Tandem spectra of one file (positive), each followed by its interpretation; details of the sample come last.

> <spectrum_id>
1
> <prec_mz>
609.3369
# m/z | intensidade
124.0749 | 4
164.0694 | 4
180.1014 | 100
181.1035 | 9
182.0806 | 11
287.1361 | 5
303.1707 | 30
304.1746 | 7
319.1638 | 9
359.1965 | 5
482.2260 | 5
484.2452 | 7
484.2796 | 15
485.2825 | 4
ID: Likely formula C33H44N4O7 ([M+H]+, ion C33H45N4O7+). Class: Tetrapyrroles and derivatives. A better scan would help confirm this. Confidence 0.81. Retention time: 4.5 min.
Peaks: m/z 182.0806 C9H12NO3+; m/z 180.1014 C10H14NO2+; m/z 164.0694 C9H10NO2+; m/z 124.0749 C7H10NO+
Structure candidates for C33H44N4O7 [M+H]+, most likely first: CCC1=C(C)C(Cc2[nH]c(Cc3[nH]c(CC4NC(=O)C(C)=C4CCO)c(C)c3CCC(=O)O)c(CCC(=O)O)c2C)NC1=O (25%); CC=C1C(=O)NC(Cc2[nH]c(Cc3[nH]c(=CC4NC(=O)C(C)C4CC)c(=CO)c3CCC(=O)O)c(CCC(=O)O)c2C)C1C (3%); CCC1C(=O)NC(Cc2[nH]c(Cc3[nH]c(C=C4NC(=O)C(C)C4CC)c(C)c3CCC(=O)O)c(CCC(=O)O)c2C)C1=CO (3%); other (69%)

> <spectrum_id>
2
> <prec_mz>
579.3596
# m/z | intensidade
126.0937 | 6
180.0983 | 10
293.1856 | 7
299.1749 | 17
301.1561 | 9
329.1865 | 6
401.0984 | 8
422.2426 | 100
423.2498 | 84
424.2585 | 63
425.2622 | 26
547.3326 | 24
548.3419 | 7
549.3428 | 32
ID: Best ion formula, uncertain: C33H47N4O5+. A better scan would help confirm this. Confidence 0.71. Retention time: 4.5 min.
Peaks: m/z 549.3428 C32H45N4O4+ (CH2O lost); m/z 423.2498 C27H35O4+ (C6H12N4O lost)

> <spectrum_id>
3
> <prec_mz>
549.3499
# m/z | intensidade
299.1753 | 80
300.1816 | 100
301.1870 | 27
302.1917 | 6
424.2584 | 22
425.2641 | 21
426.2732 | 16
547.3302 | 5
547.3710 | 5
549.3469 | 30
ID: Likely formula C32H44N4O4 ([M+H]+, ion C32H45N4O4+). Class: Tetrapyrroles and derivatives. A better scan would help confirm this. Confidence 0.86. Retention time: 4.5 min.
Peaks: m/z 425.2641 C27H37O4+ (C5H8N4 lost)

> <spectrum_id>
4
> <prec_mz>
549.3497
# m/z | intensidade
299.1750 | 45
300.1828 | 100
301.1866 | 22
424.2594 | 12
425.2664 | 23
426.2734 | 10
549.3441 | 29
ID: Likely formula C32H44N4O4 ([M+H]+, ion C32H45N4O4+). Class: Tetrapyrroles and derivatives. A better scan would help confirm this. Confidence 0.84. Retention time: 4.6 min.
Peaks: m/z 549.3441 C32H45N4O4+ (precursor); m/z 425.2664 C27H37O4+ (C5H8N4 lost)

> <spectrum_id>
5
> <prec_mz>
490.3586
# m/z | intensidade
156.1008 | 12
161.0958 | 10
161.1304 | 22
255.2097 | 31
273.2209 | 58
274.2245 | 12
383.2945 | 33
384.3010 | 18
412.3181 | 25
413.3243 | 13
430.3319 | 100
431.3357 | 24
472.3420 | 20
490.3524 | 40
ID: Best ion formula, uncertain: C29H48NO5+. A better scan would help confirm this. Confidence 0.84. Retention time: 4.6 min.
Peaks: m/z 490.3524 C29H48NO5+ (precursor); m/z 472.3420 C29H46NO4+ (H2O lost); m/z 430.3319 C27H44NO3+ (C2H4O2 lost); m/z 413.3243 C24H45O5+ (C5H3N lost); m/z 412.3181 C27H42NO2+ (C2H6O3 lost); m/z 383.2945 C26H39O2+ (C3H9NO3 lost); m/z 273.2209 C19H29O+; m/z 255.2097 C19H27+; m/z 161.1304 C12H17+; m/z 161.0958 C11H13O+; m/z 156.1008 C8H14NO2+

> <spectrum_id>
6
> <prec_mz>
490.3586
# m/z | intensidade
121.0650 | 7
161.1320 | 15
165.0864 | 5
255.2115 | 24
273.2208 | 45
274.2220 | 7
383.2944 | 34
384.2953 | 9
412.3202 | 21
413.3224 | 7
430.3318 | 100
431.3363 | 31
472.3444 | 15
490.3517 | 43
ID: Best ion formula, uncertain: C29H48NO5+. A better scan would help confirm this. Confidence 0.86. Retention time: 4.6 min.
Peaks: m/z 490.3517 C29H48NO5+ (precursor); m/z 472.3444 C29H46NO4+ (H2O lost); m/z 430.3318 C27H44NO3+ (C2H4O2 lost); m/z 412.3202 C27H42NO2+ (C2H6O3 lost); m/z 383.2944 C26H39O2+ (C3H9NO3 lost); m/z 273.2208 C19H29O+; m/z 255.2115 C19H27+; m/z 161.1320 C12H17+; m/z 121.0650 C8H9O+

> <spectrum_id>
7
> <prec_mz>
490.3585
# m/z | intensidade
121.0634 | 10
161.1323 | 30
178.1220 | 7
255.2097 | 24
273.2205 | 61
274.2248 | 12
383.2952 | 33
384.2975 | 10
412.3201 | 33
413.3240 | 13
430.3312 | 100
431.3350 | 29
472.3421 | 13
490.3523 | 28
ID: Best ion formula, uncertain: C29H48NO5+. A better scan would help confirm this. Confidence 0.82. Retention time: 4.7 min.
Peaks: m/z 490.3523 C29H48NO5+ (precursor); m/z 472.3421 C29H46NO4+ (H2O lost); m/z 430.3312 C27H44NO3+ (C2H4O2 lost); m/z 412.3201 C27H42NO2+ (C2H6O3 lost); m/z 383.2952 C26H39O2+ (C3H9NO3 lost); m/z 273.2205 C19H29O+; m/z 255.2097 C19H27+; m/z 178.1220 C11H16NO+; m/z 161.1323 C12H17+; m/z 121.0634 C8H9O+

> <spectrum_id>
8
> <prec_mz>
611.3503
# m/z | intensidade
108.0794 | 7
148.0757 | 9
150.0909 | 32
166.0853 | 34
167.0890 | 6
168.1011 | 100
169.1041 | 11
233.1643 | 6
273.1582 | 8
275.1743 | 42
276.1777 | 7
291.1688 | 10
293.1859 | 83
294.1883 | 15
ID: Best ion formula, uncertain: C33H47N4O7+. Class: Tetrapyrroles and derivatives. Confidence 0.85. Retention time: 4.8 min.
Peaks: m/z 291.1688 C16H23N2O3+; m/z 275.1743 C16H23N2O2+; m/z 273.1582 C16H21N2O2+; m/z 233.1643 C14H21N2O+; m/z 168.1011 C9H14NO2+; m/z 166.0853 C9H12NO2+; m/z 150.0909 C9H12NO+; m/z 148.0757 C9H10NO+; m/z 108.0794 C7H10N+

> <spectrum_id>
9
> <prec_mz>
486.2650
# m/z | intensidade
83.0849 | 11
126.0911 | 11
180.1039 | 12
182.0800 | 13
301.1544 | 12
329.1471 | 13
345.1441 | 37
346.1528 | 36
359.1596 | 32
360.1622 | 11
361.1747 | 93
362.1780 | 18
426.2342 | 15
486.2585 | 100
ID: Likely formula C26H35N3O6 ([M+H]+, ion C26H36N3O6+). Confidence 0.74. Retention time: 4.8 min.
Peaks: m/z 486.2585 C26H36N3O6+ (precursor); m/z 426.2342 C24H32N3O4+ (C2H4O2 lost); m/z 329.1471 C18H21N2O4+ (C8H15NO2 lost); m/z 301.1544 C17H21N2O3+ (C9H15NO3 lost); m/z 182.0800 C9H12NO3+; m/z 126.0911 C7H12NO+; m/z 83.0849 C6H11+

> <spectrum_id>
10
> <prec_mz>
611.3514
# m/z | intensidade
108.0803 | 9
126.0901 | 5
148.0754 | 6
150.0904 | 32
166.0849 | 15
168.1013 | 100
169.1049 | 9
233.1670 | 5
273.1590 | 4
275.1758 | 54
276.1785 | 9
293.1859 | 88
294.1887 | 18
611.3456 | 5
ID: Best ion formula, uncertain: C33H47N4O7+. Class: Tetrapyrroles and derivatives. Confidence 0.85. Retention time: 4.8 min.
Peaks: m/z 611.3456 C33H47N4O7+ (precursor); m/z 168.1013 C9H14NO2+; m/z 166.0849 C9H12NO2+; m/z 150.0904 C9H12NO+; m/z 148.0754 C9H10NO+; m/z 126.0901 C7H12NO+; m/z 108.0803 C7H10N+

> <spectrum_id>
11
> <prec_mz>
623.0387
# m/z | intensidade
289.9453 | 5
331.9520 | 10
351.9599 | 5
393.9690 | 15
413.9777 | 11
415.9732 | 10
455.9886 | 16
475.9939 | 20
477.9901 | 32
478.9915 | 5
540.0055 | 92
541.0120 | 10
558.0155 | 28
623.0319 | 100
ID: Reads as inorganic or metal-containing ion. A better scan would help confirm this. Confidence 0.76. Retention time: 4.8 min.

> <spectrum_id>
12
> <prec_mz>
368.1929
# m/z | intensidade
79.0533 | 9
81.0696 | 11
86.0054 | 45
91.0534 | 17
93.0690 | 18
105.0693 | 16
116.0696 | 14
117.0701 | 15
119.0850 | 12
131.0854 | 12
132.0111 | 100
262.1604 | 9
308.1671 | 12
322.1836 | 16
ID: Likely formula C19H29NO4S ([M+H]+, ion C19H30NO4S+). Confidence 0.88. Retention time: 4.9 min.
Peaks: m/z 322.1836 C18H28NO2S+ (CH2O2 lost); m/z 308.1671 C17H26NO2S+ (C2H4O2 lost); m/z 132.0111 C4H6NO2S+; m/z 131.0854 C10H11+; m/z 119.0850 C9H11+; m/z 117.0701 C9H9+; m/z 116.0696 C5H10NO2+; m/z 105.0693 C8H9+; m/z 93.0690 C7H9+; m/z 91.0534 C7H7+; m/z 86.0054 C3H4NS+; m/z 81.0696 C6H9+; m/z 79.0533 C6H7+

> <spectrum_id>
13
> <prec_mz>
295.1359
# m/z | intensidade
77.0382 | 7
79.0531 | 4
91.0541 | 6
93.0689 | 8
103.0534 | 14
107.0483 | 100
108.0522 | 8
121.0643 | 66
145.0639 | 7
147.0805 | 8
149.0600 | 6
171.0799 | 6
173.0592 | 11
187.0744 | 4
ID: Likely formula C19H18O3 ([M+H]+, ion C19H19O3+). Confidence 0.73. Retention time: 5.0 min.
Peaks: m/z 187.0744 C12H11O2+ (C7H8O lost); m/z 173.0592 C11H9O2+ (C8H10O lost); m/z 171.0799 C12H11O+ (C7H8O2 lost); m/z 149.0600 C9H9O2+ (C10H10O lost); m/z 147.0805 C10H11O+ (C9H8O2 lost); m/z 145.0639 C10H9O+ (C9H10O2 lost); m/z 121.0643 C8H9O+ (C11H10O2 lost); m/z 107.0483 C7H7O+ (C12H12O2 lost); m/z 103.0534 C8H7+ (C11H12O3 lost); m/z 93.0689 C7H9+; m/z 91.0541 C7H7+; m/z 77.0382 C6H5+

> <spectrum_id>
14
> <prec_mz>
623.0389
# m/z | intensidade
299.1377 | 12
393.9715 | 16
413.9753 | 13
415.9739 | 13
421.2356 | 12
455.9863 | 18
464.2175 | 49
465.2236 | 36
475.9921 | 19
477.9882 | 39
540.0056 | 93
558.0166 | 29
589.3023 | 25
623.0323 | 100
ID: Reads as inorganic or metal-containing ion. A better scan would help confirm this. Confidence 0.78. Retention time: 5.0 min.

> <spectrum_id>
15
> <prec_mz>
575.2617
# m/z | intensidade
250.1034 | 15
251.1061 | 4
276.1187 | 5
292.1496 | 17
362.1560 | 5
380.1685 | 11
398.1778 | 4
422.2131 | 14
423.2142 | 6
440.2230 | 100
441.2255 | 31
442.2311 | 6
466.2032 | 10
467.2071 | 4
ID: [M+H]+ of C33H35FN2O6; best candidate, uncertain: para-Hydroxyatorvastatin, CC(C)c1c(C(=O)Nc2ccc(O)cc2)c(-c2ccccc2)c(-c2ccc(F)cc2)n1CCC(O)CC(O)CC(=O)O. Class: Pyrroles. Confidence 0.55. Retention time: 5.0 min.
Structure candidates for C33H35FN2O6 [M+H]+, most likely first: para-Hydroxyatorvastatin, CC(C)c1c(C(=O)Nc2ccc(O)cc2)c(-c2ccccc2)c(-c2ccc(F)cc2)n1CCC(O)CC(O)CC(=O)O (55%); ortho-Hydroxyatorvastatin, CC(C)c1c(C(=O)Nc2ccccc2O)c(-c2ccccc2)c(-c2ccc(F)cc2)n1CCC(O)CC(O)CC(=O)O (12%); other (33%)

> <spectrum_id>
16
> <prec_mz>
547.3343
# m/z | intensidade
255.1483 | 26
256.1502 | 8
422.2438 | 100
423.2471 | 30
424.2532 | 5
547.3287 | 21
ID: Likely formula C32H42N4O4 ([M+H]+, ion C32H43N4O4+). Class: Tetrapyrroles and derivatives. Confidence 0.80. Retention time: 5.1 min.
Peaks: m/z 547.3287 C32H43N4O4+ (precursor); m/z 255.1483 C16H19N2O+

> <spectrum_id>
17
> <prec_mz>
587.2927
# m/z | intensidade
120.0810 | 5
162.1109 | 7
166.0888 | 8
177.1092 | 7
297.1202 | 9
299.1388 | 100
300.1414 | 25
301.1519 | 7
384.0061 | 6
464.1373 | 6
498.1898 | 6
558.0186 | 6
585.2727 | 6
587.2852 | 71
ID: Likely formula C33H38N4O6 ([M+H]+, ion C33H39N4O6+). A better scan would help confirm this. Confidence 0.70. Retention time: 5.2 min.
Peaks: m/z 587.2852 C33H39N4O6+ (precursor); m/z 498.1898 C30H28NO6+ (C3H11N3 lost); m/z 162.1109 C7H16NO3+; m/z 120.0810 C8H10N+
Structure candidates for C33H38N4O6 [M+H]+, most likely first: C=CC1=C(C)C(=O)NC1=Cc1[nH]c(Cc2[nH]c(CC3NC(=O)C(C=C)=C3C)c(C)c2CCC(=O)O)c(CCC(=O)O)c1C (27%); other (73%)

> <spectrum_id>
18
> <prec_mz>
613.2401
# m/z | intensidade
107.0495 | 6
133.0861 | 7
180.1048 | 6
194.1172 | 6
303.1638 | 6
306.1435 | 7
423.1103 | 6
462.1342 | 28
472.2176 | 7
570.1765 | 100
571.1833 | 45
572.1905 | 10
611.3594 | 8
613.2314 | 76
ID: Best ion formula, uncertain: C33H35FN2NaO7+. Another ion of the same compound would help confirm this. Confidence 0.72. Retention time: 5.3 min.
Peaks: m/z 613.2314 C33H35FN2NaO7+ (precursor); m/z 571.1833 C30H29FN2NaO7+ (C3H6 lost)

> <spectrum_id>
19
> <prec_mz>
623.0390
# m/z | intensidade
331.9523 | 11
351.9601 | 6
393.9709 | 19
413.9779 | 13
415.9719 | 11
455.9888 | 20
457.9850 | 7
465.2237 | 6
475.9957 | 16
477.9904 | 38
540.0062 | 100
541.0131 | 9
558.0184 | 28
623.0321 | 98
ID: Reads as inorganic or metal-containing ion. A better scan would help confirm this. Confidence 0.77. Retention time: 5.4 min.

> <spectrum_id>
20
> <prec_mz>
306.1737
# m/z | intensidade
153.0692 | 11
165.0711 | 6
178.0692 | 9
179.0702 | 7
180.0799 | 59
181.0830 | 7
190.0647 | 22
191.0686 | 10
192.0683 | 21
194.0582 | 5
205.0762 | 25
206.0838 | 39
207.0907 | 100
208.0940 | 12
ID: Likely formula C18H19N5 ([M+H]+, ion C18H20N5+). A better scan would help confirm this. Confidence 0.75. Retention time: 5.4 min.
Peaks: m/z 207.0907 C14H11N2+ (C4H9N3 lost); m/z 205.0762 C14H9N2+ (C4H11N3 lost); m/z 190.0647 C14H8N+ (C4H12N4 lost); m/z 180.0799 C13H10N+ (C5H10N4 lost); m/z 153.0692 C12H9+ (C6H11N5 lost)

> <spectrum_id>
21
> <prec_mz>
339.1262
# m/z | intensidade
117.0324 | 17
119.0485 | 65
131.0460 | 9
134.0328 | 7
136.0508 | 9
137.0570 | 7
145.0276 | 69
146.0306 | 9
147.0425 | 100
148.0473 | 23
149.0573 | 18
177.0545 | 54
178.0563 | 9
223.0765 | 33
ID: [M+H]+ of C20H18O5, probably Demethoxycurcumin, COc1cc(C=CC(=O)CC(=O)C=Cc2ccc(O)cc2)ccc1O. Class: Diarylheptanoids. Confidence 0.74. Retention time: 5.5 min.
Peaks: m/z 223.0765 C15H11O2+ (C5H8O3 lost); m/z 177.0545 C10H9O3+ feruloyl acylium; m/z 149.0573 C9H9O2+ (C11H10O3 lost); m/z 147.0425 C9H7O2+ coumaroyl acylium; m/z 145.0276 C9H5O2+ (C11H14O3 lost); m/z 137.0570 C8H9O2+; m/z 119.0485 C8H7O+ from *C=Cc1ccc(O)cc1; m/z 117.0324 C8H5O+
Structure candidates for C20H18O5 [M+H]+, most likely first: Demethoxycurcumin, COc1cc(C=CC(=O)CC(=O)C=Cc2ccc(O)cc2)ccc1O (74%); other (26%)

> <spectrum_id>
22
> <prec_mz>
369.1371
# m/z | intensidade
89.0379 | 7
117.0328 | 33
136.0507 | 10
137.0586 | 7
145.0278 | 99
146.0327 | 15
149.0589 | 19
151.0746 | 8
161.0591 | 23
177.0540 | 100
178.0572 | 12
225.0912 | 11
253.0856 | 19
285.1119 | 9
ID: [M+H]+ of C21H20O6, probably curcumin, COc1cc(C=CC(=O)CC(=O)C=Cc2ccc(O)c(OC)c2)ccc1O. Class: Diarylheptanoids. A better scan would help confirm this. Confidence 0.81. Retention time: 5.6 min.
Peaks: m/z 285.1119 C17H17O4+ (C4H4O2 lost); m/z 253.0856 C16H13O3+ (C5H8O3 lost); m/z 225.0912 C15H13O2+ (C6H8O4 lost); m/z 177.0540 C10H9O3+ feruloyl acylium; m/z 161.0591 C10H9O2+; m/z 151.0746 C9H11O2+ from *C=Cc1ccc(O)c(OC)c1; m/z 149.0589 C9H9O2+ from *C=Cc1ccc(O)c(OC)c1; m/z 145.0278 C9H5O2+; m/z 137.0586 C8H9O2+; m/z 117.0328 C8H5O+; m/z 89.0379 C7H5+
Structure candidates for C21H20O6 [M+H]+, most likely first: curcumin, COc1cc(C=CC(=O)CC(=O)C=Cc2ccc(O)c(OC)c2)ccc1O (81%); other (19%)

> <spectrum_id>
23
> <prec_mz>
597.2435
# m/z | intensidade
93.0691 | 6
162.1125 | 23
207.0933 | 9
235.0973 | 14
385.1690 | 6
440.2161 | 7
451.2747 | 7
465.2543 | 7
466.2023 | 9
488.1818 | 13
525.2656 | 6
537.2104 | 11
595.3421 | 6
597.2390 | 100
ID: [M+Na]+ of C33H35FN2O6; best candidate, uncertain: para-Hydroxyatorvastatin, CC(C)c1c(C(=O)Nc2ccc(O)cc2)c(-c2ccccc2)c(-c2ccc(F)cc2)n1CCC(O)CC(O)CC(=O)O. Another ion of the same compound would help confirm this. Confidence 0.66. Retention time: 5.7 min.
Peaks: m/z 597.2390 C33H35FN2NaO6+ (precursor); m/z 537.2104 C31H31FN2NaO4+ (C2H4O2 lost); m/z 451.2747 C31H35N2O+ (C2FNaO5 lost); m/z 207.0933 C11H12FN2O+; m/z 162.1125 C7H16NO3+

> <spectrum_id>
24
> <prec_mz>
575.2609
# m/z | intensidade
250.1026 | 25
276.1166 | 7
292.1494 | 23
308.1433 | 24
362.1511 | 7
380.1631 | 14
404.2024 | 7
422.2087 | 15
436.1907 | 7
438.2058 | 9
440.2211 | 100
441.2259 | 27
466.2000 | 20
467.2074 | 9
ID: Likely formula C33H35FN2O6 ([M+H]+, ion C33H36FN2O6+). A better scan would help confirm this. Confidence 0.89. Retention time: 5.7 min.
Peaks: m/z 467.2074 C30H28FN2O2+ (C3H8O4 lost); m/z 276.1166 C19H15FN+; m/z 250.1026 C17H13FN+
Structure candidates for C33H35FN2O6 [M+H]+, most likely first: CC(C)C1(C(=O)Nc2ccccc2)C(=O)N(CCC(O)CC(O)CC(=O)O)C(c2ccc(F)cc2)=C1c1ccccc1 (25%); CC(C)c1c(C(=O)Nc2ccccc2)c(-c2ccccc2O)c(-c2ccc(F)cc2)n1CCC(O)CC(O)CC(=O)O (in silico) (3%); other (72%)

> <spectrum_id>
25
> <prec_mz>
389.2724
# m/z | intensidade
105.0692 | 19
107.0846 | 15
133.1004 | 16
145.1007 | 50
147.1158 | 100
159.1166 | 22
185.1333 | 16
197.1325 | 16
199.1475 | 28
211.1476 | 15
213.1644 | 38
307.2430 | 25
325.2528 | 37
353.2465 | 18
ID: [M+H]+ of C24H36O4; best candidate, uncertain: 3,12-Diketocholanic acid, CC(CCC(=O)O)C1CCC2C3CCC4CC(=O)CCC4(C)C3CC(=O)C12C. Class: Steroids and steroid derivatives. Confidence 0.67. Retention time: 5.8 min.
Peaks: m/z 353.2465 C24H33O2+ (2 H2O lost); m/z 325.2528 C23H33O+ (CH2O2 + H2O lost); m/z 307.2430 C23H31+ (CH6O4 lost); m/z 213.1644 C16H21+ (C8H16O4 lost); m/z 211.1476 C16H19+ (C8H18O4 lost); m/z 199.1475 C15H19+ (C9H18O4 lost); m/z 197.1325 C15H17+ (C9H20O4 lost); m/z 185.1333 C14H17+; m/z 159.1166 C12H15+; m/z 147.1158 C11H15+; m/z 145.1007 C11H13+; m/z 133.1004 C10H13+; m/z 107.0846 C8H11+; m/z 105.0692 C8H9+
Structure candidates for C24H36O4 [M+H]+, most likely first: 3,12-Diketocholanic acid, CC(CCC(=O)O)C1CCC2C3CCC4CC(=O)CCC4(C)C3CC(=O)C12C (67%); 7,12-Dioxo-5beta-cholan-24-oic acid, CC(CCC(=O)O)C1CCC2C3C(=O)CC4CCCCC4(C)C3CC(=O)C12C (3%); other (30%)

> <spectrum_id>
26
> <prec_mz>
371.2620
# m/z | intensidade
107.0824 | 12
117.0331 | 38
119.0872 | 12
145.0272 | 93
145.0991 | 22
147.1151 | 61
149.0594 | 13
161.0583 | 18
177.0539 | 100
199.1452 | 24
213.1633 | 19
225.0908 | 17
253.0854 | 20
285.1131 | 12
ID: [M+H-H2O]+ of C24H36O4; best candidate, uncertain: 3,12-Diketocholanic acid, CC(CCC(=O)O)C1CCC2C3CCC4CC(=O)CCC4(C)C3CC(=O)C12C. A better scan would help confirm this. Confidence 0.55. Retention time: 5.8 min.
Peaks: m/z 213.1633 C16H21+ (C8H14O3 lost); m/z 199.1452 C15H19+ (C9H16O3 lost); m/z 177.0539 C10H9O3+ (C14H26 lost); m/z 161.0583 C10H9O2+; m/z 149.0594 C9H9O2+; m/z 147.1151 C11H15+; m/z 145.0991 C11H13+; m/z 145.0272 C9H5O2+; m/z 117.0331 C8H5O+
Structure candidates for C24H36O4 [M+H-H2O]+, most likely first: 3,12-Diketocholanic acid, CC(CCC(=O)O)C1CCC2C3CCC4CC(=O)CCC4(C)C3CC(=O)C12C (55%); 7,12-Dioxo-5beta-cholan-24-oic acid, CC(CCC(=O)O)C1CCC2C3C(=O)CC4CCCCC4(C)C3CC(=O)C12C (3%); other (42%)

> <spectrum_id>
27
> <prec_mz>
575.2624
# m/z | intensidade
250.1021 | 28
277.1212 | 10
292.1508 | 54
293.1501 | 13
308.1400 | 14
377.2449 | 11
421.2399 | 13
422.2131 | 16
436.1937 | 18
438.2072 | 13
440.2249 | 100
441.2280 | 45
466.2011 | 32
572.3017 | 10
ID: Likely para-Hydroxyatorvastatin, CC(C)c1c(C(=O)Nc2ccc(O)cc2)c(-c2ccccc2)c(-c2ccc(F)cc2)n1CCC(O)CC(O)CC(=O)O or a close isomer (C33H35FN2O6, [M+H]+). Class: Pyrroles. Confidence 0.87. Retention time: 5.8 min.
Peaks: m/z 250.1021 C17H13FN+
Structure candidates for C33H35FN2O6 [M+H]+, most likely first: ortho-Hydroxyatorvastatin, CC(C)c1c(C(=O)Nc2ccccc2O)c(-c2ccccc2)c(-c2ccc(F)cc2)n1CCC(O)CC(O)CC(=O)O (30%); para-Hydroxyatorvastatin, CC(C)c1c(C(=O)Nc2ccc(O)cc2)c(-c2ccccc2)c(-c2ccc(F)cc2)n1CCC(O)CC(O)CC(=O)O (30%); CC(C)c1c(C(=O)Nc2cccc(O)c2)c(-c2ccccc2)c(-c2ccc(F)cc2)n1CCC(O)CC(O)CC(=O)O (6%); other (34%)

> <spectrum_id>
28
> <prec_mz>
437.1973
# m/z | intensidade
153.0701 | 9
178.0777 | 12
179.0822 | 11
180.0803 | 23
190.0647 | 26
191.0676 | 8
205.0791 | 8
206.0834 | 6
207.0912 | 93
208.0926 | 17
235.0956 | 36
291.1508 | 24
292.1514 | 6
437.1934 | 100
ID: Best ion formula, uncertain: C24H30NaO6+. A better scan would help confirm this. Retention time: 5.8 min.

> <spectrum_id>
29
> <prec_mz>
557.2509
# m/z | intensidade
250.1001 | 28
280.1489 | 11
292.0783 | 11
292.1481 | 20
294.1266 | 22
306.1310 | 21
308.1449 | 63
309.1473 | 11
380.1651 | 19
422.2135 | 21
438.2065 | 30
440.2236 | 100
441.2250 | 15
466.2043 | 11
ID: Likely formula C33H33FN2O5 ([M+H]+, ion C33H34FN2O5+). Class: Pyrroles. Confidence 0.77. Retention time: 5.8 min.
Peaks: m/z 466.2043 C27H29FNO5+ (C6H5N lost); m/z 306.1310 C16H20NO5+; m/z 292.1481 C20H19FN+; m/z 292.0783 C18H11FNO2+; m/z 280.1489 C19H19FN+; m/z 250.1001 C17H13FN+
Structure candidates for C33H33FN2O5 [M+H]+, most likely first: CC(C)c1c(C(=O)Nc2ccccc2)c(-c2ccccc2)c(-c2ccc(F)cc2)n1CCC(O)CC(=O)CC(=O)O (6%); O-Hydroxyatorvastatin lactone, CC(C)c1c(C(=O)Nc2ccccc2O)c(-c2ccccc2)c(-c2ccc(F)cc2)n1CCC1CC(O)CC(=O)O1 (4%); P-Hydroxyatorvastatin lactone, CC(C)c1c(C(=O)Nc2ccc(O)cc2)c(-c2ccccc2)c(-c2ccc(F)cc2)n1CCC1CC(O)CC(=O)O1 (4%); other (86%)

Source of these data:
Species: Homo sapiens
Acquired on: maXis
Preparation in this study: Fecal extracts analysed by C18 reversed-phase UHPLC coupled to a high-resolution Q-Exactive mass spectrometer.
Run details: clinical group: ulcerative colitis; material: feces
Study: IBD Severity Part 2 Human Samples
